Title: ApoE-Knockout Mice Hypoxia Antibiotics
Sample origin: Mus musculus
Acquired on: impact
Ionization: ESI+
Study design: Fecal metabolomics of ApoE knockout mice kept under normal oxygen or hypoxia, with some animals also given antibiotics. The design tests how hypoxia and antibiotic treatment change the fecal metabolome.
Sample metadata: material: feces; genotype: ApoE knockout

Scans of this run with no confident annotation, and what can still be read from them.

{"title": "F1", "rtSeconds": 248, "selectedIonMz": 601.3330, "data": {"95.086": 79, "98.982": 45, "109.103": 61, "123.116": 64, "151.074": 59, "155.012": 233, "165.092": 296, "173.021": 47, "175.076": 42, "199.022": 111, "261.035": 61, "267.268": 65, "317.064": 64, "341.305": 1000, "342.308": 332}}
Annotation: Probably LPI 18:0, C27H53O12P, as [M+H]+.
Assigned peaks: 95.086 C7H11+; 123.116 C9H15+; 165.092 C10H13O2+; 173.021 C3H10O6P+; 175.076 C11H11O2+; 199.022 C8H7O6+; 267.268 C18H35O+; 341.305 C21H41O3+

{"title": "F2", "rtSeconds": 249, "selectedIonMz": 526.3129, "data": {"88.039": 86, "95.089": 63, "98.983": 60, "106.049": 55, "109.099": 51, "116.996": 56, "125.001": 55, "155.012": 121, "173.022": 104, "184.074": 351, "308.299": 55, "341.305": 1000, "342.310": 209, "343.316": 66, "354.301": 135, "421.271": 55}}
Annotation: A weak lead: LPS 18:0, C24H48NO9P, [M+H]+.
Assigned peaks: 88.039 C3H6NO2+; 98.983 H4O4P+; 106.049 C3H8NO3+; 125.001 C2H6O4P+; 173.022 C3H10O6P+; 341.305 C21H41O3+ (C3H8NO6P lost); 354.301 C21H40NO3+ (C3H9O6P lost); 421.271 C21H42O6P+ (C3H7NO3 lost)

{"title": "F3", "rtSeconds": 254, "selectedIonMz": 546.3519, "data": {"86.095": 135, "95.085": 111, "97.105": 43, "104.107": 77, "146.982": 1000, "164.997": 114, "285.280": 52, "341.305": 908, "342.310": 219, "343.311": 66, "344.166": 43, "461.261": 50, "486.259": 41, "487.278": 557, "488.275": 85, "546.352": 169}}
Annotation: Probably LPC 18:0, C26H54NO7P, as [M+Na]+.
Assigned peaks: 86.095 C5H12N+; 95.085 C7H11+; 104.107 C5H14NO+; 146.982 C2H5NaO4P+; 285.280 C18H37O2+; 341.305 C21H41O3+; 461.261 C21H43NaO7P+ (C5H11N lost); 487.278 C23H45NaO7P+ (C3H9N lost); 488.275 C22H44NNaO7P+ (C4H10 lost); 546.352 C26H54NNaO7P+ (precursor)

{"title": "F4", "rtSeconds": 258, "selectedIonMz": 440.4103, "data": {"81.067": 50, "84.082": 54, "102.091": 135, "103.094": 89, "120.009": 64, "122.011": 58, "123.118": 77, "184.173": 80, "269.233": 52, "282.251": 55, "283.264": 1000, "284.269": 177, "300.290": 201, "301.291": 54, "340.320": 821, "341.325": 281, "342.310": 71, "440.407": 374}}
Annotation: Tentative composition C27H54NO3+. This scan alone may not settle the call.
Assigned peaks: 84.082 C5H10N+; 102.091 C5H12NO+; 283.264 C18H35O2+ (C9H19NO lost); 300.290 C18H38NO2+ (C9H16O lost); 340.320 C21H42NO2+ (C6H12O lost); 440.407 C27H54NO3+ (precursor)

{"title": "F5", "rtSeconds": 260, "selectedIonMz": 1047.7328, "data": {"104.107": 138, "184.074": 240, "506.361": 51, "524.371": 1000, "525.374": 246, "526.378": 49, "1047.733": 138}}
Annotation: Ion formula C52H109N2O14P2+; adduct and structure open. Some main peaks are unassigned, so the spectrum may be mixed.

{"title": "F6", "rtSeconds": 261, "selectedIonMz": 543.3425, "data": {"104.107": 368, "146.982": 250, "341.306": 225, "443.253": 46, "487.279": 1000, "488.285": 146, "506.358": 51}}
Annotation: A weak lead: LPS 18:0, C24H48NO9P, [M+NH4]+. This ion alone may not settle the call.
Assigned peaks: 104.107 C5H14NO+; 487.279 C20H44N2O9P+ (C4H8 lost)

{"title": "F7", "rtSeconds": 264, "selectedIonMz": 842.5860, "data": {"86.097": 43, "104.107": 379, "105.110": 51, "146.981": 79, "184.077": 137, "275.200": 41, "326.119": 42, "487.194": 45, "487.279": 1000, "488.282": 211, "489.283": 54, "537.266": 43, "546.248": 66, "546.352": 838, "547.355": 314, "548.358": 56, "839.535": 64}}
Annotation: Tentative composition C46H85NO10P+. This scan alone may not settle the call.
Assigned peaks: 86.097 C5H12N+; 104.107 C5H14NO+; 184.077 C12H10NO+; 275.200 C18H27O2+; 326.119 C22H16NO2+; 546.248 C25H41NO10P+

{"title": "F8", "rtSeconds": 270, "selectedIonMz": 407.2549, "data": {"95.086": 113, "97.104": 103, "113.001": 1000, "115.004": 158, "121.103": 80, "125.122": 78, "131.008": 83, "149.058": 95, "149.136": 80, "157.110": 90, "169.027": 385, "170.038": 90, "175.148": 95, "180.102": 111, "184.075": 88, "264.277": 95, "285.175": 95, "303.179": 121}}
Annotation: C20H40O6P+; most likely C20H39O6P as [M+H]+. No structure assigned. This scan alone may not settle the call.
Assigned peaks: 95.086 C7H11+; 113.001 CH6O4P+; 121.103 C9H13+; 149.058 C9H9O2+; 175.148 C13H19+
Candidates, with the chance of each: CCCCCCCCCCCCCCCC(=O)OCC1COP(=O)(OC)O1 as [M+H]+ (in silico) 0.11; CCCCCCCCCCCCCCCC(=O)OCC(O)COP(=O)(O)OC as [M+H-H2O]+ 0.06; none of these 0.83

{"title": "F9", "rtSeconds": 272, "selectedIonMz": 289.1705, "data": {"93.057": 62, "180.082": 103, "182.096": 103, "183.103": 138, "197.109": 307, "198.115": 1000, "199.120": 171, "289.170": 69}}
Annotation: Tentatively DTPD, Cc1ccccc1Nc1ccc(Nc2ccccc2C)cc1 (C20H20N2, [M+H]+). Likely class: Benzene and substituted derivatives.
Assigned peaks: 180.082 C13H10N+ (C7H11N lost); 182.096 C13H12N+ (C7H9N lost); 197.109 C13H13N2+ (C7H8 lost); 289.170 C20H21N2+ (precursor)
Candidates for C20H20N2 [M+H]+, with the chance of each: DTPD, Cc1ccccc1Nc1ccc(Nc2ccccc2C)cc1 0.67; 1-N,4-N-bis(4-methylphenyl)benzene-1,4-diamine, Cc1ccc(Nc2ccc(Nc3ccc(C)cc3)cc2)cc1 0.08; 1-N,4-N-bis(3-methylphenyl)benzene-1,4-diamine, Cc1cccc(Nc2ccc(Nc3cccc(C)c3)cc2)c1 0.03; none of these 0.22

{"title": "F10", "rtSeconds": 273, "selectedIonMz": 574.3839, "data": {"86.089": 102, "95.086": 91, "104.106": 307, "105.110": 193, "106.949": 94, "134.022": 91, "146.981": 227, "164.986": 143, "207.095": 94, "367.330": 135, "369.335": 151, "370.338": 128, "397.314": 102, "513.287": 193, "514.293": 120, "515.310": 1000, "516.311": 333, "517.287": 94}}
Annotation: A weak lead: LPC 20:0, C28H58NO7P, [M+Na]+.
Assigned peaks: 95.086 C7H11+; 146.981 C2H5NaO4P+; 369.335 C23H45O3+; 515.310 C25H49NaO7P+ (C3H9N lost)

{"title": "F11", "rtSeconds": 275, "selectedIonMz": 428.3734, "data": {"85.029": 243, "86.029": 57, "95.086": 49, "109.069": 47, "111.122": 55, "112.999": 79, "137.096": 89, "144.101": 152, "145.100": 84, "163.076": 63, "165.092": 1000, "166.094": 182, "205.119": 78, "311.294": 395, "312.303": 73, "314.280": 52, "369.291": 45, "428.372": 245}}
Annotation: Tentative composition C25H50NO4+.
Assigned peaks: 85.029 C4H5O2+; 95.086 C7H11+; 137.096 C9H13O+; 144.101 C7H14NO2+; 145.100 C11H13+; 163.076 C10H11O2+; 165.092 C10H13O2+; 311.294 C20H39O2+ (C5H11NO2 lost); 428.372 C25H50NO4+ (precursor)

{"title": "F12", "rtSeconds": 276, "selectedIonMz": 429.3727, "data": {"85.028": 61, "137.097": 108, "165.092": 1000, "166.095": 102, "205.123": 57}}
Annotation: C29H49O2+; most likely C29H48O2 as [M+H]+. No structure assigned.
Assigned peaks: 85.028 C4H5O2+; 137.097 C9H13O+; 165.092 C10H13O2+; 205.123 C13H17O2+
Candidates for C29H48O2 [M+H]+, with the chance of each: Cc1c(C)c2c(c(C)c1O)CCC(C)(C=CCC(C)CCCC(C)CCCC(C)C)O2 0.19; Cc1c(C)c2c(c(C)c1O)CCC(C)(CCCC(C)CCCC(C)CCC1CC1C)O2 0.05; C=C(C)C(CCC(C)CCCC(C)C)CCC1(C)CCc2c(C)c(O)c(C)c(C)c2O1 0.04; CCCCCCCCCCCCCC=CCC1(C)CCc2c(C)c(O)c(C)c(C)c2O1 0.03; none of these 0.69

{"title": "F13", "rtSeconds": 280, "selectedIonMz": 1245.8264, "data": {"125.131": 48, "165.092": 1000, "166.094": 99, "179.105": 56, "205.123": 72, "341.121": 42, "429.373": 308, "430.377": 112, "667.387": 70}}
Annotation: Tentative composition C70H117O18+.
Assigned peaks: 165.092 C10H13O2+; 179.105 C11H15O2+; 205.123 C13H17O2+; 341.121 C16H21O8+; 429.373 C29H49O2+

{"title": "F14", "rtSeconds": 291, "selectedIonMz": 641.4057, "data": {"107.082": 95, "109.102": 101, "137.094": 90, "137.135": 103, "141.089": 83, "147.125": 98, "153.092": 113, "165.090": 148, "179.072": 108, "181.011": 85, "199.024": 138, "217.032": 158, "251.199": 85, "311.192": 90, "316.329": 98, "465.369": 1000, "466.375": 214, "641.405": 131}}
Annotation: Tentative composition C36H58NaO8+. This scan alone may not settle the call.
Assigned peaks: 109.102 C8H13+; 137.094 C7H14NaO+; 141.089 C6H14NaO2+; 153.092 C9H13O2+; 179.072 C10H11O3+; 181.011 C6H6NaO5+; 199.024 C8H7O6+; 217.032 C6H10NaO7+; 465.369 C30H50NaO2+ (C6H8O6 lost); 641.405 C36H58NaO8+ (precursor)

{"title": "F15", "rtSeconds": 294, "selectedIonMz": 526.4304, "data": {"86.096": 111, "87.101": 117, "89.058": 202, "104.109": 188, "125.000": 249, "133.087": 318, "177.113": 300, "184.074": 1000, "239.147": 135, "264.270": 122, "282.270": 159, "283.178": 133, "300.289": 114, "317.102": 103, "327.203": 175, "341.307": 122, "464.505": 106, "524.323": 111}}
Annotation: Small ions: 86.096 C5H12N+. Formula: undetermined. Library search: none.

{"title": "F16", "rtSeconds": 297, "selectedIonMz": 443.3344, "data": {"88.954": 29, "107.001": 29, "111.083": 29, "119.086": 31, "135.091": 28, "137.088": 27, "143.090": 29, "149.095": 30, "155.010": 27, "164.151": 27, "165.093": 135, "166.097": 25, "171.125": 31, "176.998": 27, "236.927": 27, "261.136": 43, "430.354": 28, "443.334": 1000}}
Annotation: Small ions: 135.091 C8H11N2+, 119.086 C9H11+. Formula: undetermined. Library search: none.

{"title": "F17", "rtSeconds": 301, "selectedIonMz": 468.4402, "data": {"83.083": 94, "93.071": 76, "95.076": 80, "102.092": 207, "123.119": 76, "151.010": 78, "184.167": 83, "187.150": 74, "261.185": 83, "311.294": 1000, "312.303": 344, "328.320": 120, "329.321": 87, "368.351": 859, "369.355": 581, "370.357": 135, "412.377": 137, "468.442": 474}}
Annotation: Tentatively CCCCCCCCCCCCCCCCCC(=O)OCCN1C(C)(C)CC(O)CC1(C)C or a related isomer (C29H57NO3, [M+H]+). Likely class: Fatty Acyls.
Assigned peaks: 93.071 C7H9+; 102.092 C5H12NO+; 311.294 C20H39O2+ (C9H19NO lost); 328.320 C20H42NO2+ (C9H16O lost); 368.351 C23H46NO2+ (C6H12O lost); 369.355 C27H45+ (C2H13NO3 lost); 412.377 C25H50NO3+ (C4H8 lost); 468.442 C29H58NO3+ (precursor)
Candidates for C29H57NO3 [M+H]+, with the chance of each: CCCCCCCCCCCCCCCCCC(=O)OCCN1C(C)(C)CC(O)CC1(C)C 0.36; none of these 0.64

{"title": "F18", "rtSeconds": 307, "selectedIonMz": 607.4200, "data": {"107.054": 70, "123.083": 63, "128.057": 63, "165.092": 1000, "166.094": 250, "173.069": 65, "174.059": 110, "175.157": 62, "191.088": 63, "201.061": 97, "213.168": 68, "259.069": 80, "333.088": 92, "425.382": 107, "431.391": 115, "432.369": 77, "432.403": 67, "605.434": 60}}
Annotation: Ion formula C35H59O8+; adduct and structure open. This scan alone may not settle the call.
Assigned peaks: 165.092 C10H13O2+; 201.061 C5H13O8+; 431.391 C29H51O2+ (C6H8O6 lost)

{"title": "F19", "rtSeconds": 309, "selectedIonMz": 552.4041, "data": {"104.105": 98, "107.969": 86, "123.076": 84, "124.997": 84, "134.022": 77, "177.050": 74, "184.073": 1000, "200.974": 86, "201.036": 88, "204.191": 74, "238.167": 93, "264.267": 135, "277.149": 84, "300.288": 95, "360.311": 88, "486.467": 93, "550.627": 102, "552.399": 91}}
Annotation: A weak lead: PC O-20:0, C28H58NO7P, [M+H]+.
Assigned peaks: 184.073 C5H15NO4P+; 264.267 C18H34N+; 300.288 C18H38NO2+; 360.311 C20H42NO4+ (C8H17O3P lost); 552.399 C28H59NO7P+ (precursor)

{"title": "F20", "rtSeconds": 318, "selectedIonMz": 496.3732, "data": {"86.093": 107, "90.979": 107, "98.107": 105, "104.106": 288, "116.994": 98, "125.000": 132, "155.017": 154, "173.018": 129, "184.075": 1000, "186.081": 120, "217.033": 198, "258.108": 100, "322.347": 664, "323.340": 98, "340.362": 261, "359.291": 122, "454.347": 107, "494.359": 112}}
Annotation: Ion formula C25H55NO6P+; adduct and structure open. This scan alone may not settle the call.

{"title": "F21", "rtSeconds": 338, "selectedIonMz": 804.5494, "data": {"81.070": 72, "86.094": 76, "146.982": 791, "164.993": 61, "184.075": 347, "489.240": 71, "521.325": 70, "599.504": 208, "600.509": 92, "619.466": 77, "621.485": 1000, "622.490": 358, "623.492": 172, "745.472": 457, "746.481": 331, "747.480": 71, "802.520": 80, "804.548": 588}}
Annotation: A weak lead: PC 36:4, C44H80NO8P, [M+Na]+.
Assigned peaks: 81.070 C6H9+; 146.982 C2H5NaO4P+; 164.993 C2H7NaO5P+; 489.240 C25H39NaO6P+; 745.472 C41H71NaO8P+ (C3H9N lost); 804.548 C44H80NNaO8P+ (precursor)

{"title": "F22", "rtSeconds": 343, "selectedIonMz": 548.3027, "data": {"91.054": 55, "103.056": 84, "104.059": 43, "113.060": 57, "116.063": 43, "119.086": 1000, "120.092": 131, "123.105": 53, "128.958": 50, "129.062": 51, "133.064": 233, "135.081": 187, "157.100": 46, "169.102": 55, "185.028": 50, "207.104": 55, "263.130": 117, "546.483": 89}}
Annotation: Small ions: 169.102 C13H13+, 119.086 C9H11+, 91.054 C7H7+. Formula: undetermined. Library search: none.

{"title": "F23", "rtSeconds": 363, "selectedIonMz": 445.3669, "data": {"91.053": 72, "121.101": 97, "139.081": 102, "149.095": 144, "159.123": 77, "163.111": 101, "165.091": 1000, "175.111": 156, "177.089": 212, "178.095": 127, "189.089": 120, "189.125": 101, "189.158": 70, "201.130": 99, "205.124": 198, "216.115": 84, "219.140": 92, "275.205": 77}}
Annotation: Tentative composition C29H49O3+.
Assigned peaks: 91.053 C7H7+; 121.101 C9H13+; 163.111 C11H15O+; 165.091 C10H13O2+; 175.111 C12H15O+; 205.124 C13H17O2+

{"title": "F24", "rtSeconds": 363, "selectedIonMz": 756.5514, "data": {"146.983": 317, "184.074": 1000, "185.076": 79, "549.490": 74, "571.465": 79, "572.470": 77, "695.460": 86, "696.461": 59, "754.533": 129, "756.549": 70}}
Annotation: C42H79NO8P+; most likely C42H78NO8P as [M+H]+. No structure assigned. Likely class: Glycerophospholipids.
Assigned peaks: 146.983 C4H4O4P+; 184.074 C5H15NO4P+; 549.490 C35H65O4+; 572.470 C36H62NO4+ (C6H17O4P lost); 756.549 C42H79NO8P+ (precursor)

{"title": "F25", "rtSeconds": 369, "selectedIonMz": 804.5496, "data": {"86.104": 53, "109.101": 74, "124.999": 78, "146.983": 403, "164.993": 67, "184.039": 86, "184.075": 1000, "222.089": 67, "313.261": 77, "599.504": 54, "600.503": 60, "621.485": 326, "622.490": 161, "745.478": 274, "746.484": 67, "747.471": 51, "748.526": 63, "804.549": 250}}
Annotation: Probably PC 38:7, C46H78NO8P, as [M+H]+.
Assigned peaks: 109.101 C8H13+; 124.999 C2H6O4P+; 146.983 C4H4O4P+; 184.039 C11H6NO2+; 222.089 C8H17NO4P+; 599.504 C39H67O4+; 745.478 C43H70O8P+ (C3H9N lost); 748.526 C43H75NO7P+ (C3H4O lost); 804.549 C46H79NO8P+ (precursor)
